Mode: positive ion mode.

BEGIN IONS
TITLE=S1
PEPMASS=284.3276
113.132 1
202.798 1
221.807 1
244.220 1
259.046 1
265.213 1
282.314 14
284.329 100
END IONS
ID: Best ion formula, uncertain: C19H42N+. A better scan would help confirm this. Eluted at 6.0 min.

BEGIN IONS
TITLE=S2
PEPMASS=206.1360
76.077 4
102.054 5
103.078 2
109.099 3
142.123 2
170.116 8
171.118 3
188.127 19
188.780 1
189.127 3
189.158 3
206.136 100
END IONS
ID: Likely Dexpanthenol, CC(C)(CO)C(O)C(=O)NCCCO or a close isomer (C9H19NO4, [M+H]+). Eluted at 6.1 min.
Peaks:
- 76.077 C3H10NO+
- 102.054 C4H8NO2+
- 142.123 C8H16NO+
- 170.116 C9H16NO2+
- 188.127 C9H18NO3+
- 206.136 C9H20NO4+ (precursor)
Structure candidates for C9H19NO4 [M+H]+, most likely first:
- Dexpanthenol, CC(C)(CO)C(O)C(=O)NCCCO (0.41)
- not listed (0.59)

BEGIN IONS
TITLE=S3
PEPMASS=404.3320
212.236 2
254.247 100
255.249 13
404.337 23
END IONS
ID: Likely formula C22H45NO5 ([M+H]+, ion C22H46NO5+). Eluted at 6.1 min.
Peaks:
- 254.247 C16H32NO+
- 404.337 C22H46NO5+ (precursor)
Structure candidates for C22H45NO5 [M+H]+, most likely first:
- CCCCCCCCCCCCN(CCOCCOCCOCCO)C(C)=O (in silico) (0.16)
- not listed (0.84)

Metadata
Organism: Homo sapiens
MS platform: maXis
Study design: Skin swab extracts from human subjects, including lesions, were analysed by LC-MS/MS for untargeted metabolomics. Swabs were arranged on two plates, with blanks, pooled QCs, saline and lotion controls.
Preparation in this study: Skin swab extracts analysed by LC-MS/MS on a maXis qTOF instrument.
Sample: material: skin swab extract
Data set: skin swabs
